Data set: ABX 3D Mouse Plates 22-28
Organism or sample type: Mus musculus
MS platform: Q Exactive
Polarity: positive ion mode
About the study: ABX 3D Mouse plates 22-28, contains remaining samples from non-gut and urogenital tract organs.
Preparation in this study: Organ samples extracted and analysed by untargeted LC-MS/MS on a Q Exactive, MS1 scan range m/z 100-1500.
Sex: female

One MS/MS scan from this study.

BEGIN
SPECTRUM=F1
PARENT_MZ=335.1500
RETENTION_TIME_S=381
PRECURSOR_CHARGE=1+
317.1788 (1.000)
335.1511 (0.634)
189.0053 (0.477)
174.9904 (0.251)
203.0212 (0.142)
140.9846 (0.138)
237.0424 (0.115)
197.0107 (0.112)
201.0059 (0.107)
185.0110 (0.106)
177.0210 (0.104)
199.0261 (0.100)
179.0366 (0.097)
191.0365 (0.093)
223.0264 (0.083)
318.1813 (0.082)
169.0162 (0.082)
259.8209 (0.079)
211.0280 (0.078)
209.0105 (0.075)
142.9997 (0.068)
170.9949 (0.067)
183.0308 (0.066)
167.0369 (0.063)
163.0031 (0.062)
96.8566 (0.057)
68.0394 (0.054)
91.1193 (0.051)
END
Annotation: Likely iron adduct ion: FeC15H30NO2Na+. Estimated probability 0.50.
